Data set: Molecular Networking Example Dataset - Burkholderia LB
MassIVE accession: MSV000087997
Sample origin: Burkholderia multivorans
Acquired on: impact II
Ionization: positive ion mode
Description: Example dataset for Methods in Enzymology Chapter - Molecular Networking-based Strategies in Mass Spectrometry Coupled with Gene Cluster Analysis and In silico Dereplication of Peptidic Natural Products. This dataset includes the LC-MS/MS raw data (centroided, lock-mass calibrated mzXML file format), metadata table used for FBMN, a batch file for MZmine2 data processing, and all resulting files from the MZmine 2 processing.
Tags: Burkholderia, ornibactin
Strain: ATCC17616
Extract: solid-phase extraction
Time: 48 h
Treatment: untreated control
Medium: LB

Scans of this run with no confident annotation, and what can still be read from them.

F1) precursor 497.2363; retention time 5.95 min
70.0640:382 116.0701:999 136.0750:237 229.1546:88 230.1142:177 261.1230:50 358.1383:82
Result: Tentative composition C26H33N4O6+. May be an in-source fragment.
Peaks: 70.0640 = C4H8N+ | 116.0701 = C5H10NO2+ | 136.0750 = C8H10NO+ | 229.1546 = C11H21N2O3+ | 261.1230 = C14H17N2O3+ | 358.1383 = C18H20N3O5+

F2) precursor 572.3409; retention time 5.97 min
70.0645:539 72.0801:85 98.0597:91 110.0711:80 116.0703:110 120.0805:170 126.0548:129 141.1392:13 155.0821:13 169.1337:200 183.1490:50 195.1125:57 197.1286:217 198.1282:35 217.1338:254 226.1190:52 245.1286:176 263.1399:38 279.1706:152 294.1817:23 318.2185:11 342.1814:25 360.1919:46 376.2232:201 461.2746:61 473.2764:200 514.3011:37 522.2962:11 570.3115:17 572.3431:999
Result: [M+H]+ of C30H45N5O6; a weak lead is CC(C)CC(NC(=O)C(Cc1ccccc1)NC(=O)C1CCCN1C(=O)C1CCCN1C(=O)C(N)C(C)C)C(=O)O or something close to it. Likely class: Polypeptides.
Peaks: 70.0645 = C4H8N+ | 72.0801 = C4H10N+ | 98.0597 = C5H8NO+ | 110.0711 = C5H8N3+ | 116.0703 = C5H10NO2+ | 120.0805 = C8H10N+ | 126.0548 = C6H8NO2+ | 169.1337 = C9H17N2O+ | 195.1125 = C10H15N2O2+ | 197.1286 = C10H17N2O2+ | 217.1338 = C13H17N2O+ | 245.1286 = C14H17N2O2+ | 461.2746 = C24H37N4O5+ | 514.3011 = C27H40N5O5+ | 572.3431 = C30H46N5O6+ precursor
Chance of each structure for C30H45N5O6 [M+H]+: CC(C)CC(NC(=O)C(Cc1ccccc1)NC(=O)C1CCCN1C(=O)C1CCCN1C(=O)C(N)C(C)C)C(=O)O, p=60% | other, p=40%

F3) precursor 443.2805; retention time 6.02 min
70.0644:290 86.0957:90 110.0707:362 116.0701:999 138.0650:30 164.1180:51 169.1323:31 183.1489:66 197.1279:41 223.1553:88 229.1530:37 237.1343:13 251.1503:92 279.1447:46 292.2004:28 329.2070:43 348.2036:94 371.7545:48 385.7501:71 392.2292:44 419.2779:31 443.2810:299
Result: Small ions: 164.1180 C9H14N3+, 116.0701 C5H10NO2+, 110.0707 C5H8N3+, 86.0957 C5H12N+, 70.0644 C4H8N+. Possible markers: 110.0707 (histidine immonium), 70.0644 (proline immonium).

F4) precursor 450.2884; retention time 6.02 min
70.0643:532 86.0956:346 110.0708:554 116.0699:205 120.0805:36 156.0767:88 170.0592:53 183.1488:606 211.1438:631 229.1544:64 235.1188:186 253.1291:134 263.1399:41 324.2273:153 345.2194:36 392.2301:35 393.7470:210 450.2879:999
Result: Small ions: 156.0767 C6H10N3O2+, 120.0805 C8H10N+, 116.0699 C5H10NO2+, 110.0708 C5H8N3+, 86.0956 C5H12N+. Possible markers: 110.0708 (histidine immonium), 86.0956 (leucine or isoleucine immonium).

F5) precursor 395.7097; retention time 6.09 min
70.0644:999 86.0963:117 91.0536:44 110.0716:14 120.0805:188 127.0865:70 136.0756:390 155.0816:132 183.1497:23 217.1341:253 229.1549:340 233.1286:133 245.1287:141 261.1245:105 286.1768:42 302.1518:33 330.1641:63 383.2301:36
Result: Small ions: 136.0756 C8H10NO+, 127.0865 C6H11N2O+, 120.0805 C8H10N+, 86.0963 C5H12N+, 70.0644 C4H8N+. Possible markers: 136.0756 (tyrosine immonium), 120.0805 (phenylalanine immonium), 70.0644 (proline immonium).

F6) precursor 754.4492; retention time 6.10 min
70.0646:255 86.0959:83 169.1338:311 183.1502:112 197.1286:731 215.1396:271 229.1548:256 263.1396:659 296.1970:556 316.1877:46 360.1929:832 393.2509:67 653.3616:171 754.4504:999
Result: Ion C39H60N7O8+, likely [M+H]+ of C39H59N7O8; structure open. Likely class: Polypeptides.
Peaks: 70.0646 = C4H8N+ | 86.0959 = C5H12N+ | 169.1338 = C9H17N2O+ | 197.1286 = C10H17N2O2+ | 229.1548 = C11H21N2O3+ | 296.1970 = C17H28O4+• | 316.1877 = C15H22N7O+ | 360.1929 = C20H22N7+ | 653.3616 = C34H49N6O7+ | 754.4504 = C39H60N7O8+ precursor
Chance of each structure for C39H59N7O8 [M+H]+: CC(C)C(N)C(=O)N1CCCC1C(=O)NC(C(=O)NC(C(=O)N1CCCC1C(=O)N1CCCC1C(=O)NC(Cc1ccccc1)C(=O)O)C(C)C)C(C)C (in silico), p=12% | other, p=88%

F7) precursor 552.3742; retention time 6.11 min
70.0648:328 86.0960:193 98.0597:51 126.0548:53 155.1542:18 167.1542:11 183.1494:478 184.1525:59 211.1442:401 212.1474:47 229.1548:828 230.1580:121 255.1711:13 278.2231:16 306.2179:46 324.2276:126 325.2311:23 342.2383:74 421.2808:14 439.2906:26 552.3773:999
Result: Small ions: 126.0548 C6H8NO2+, 98.0597 C5H8NO+, 86.0960 C5H12N+, 70.0648 C4H8N+. Possible markers: 86.0960 (leucine or isoleucine immonium), 70.0648 (proline immonium).

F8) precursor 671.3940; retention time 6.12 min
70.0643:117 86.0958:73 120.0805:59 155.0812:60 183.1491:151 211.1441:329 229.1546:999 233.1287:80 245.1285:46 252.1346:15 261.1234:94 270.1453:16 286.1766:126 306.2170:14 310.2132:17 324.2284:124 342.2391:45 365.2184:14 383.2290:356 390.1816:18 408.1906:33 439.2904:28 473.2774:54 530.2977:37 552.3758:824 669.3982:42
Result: Small ions: 155.0812 C7H11N2O2+, 120.0805 C8H10N+, 86.0958 C5H12N+.
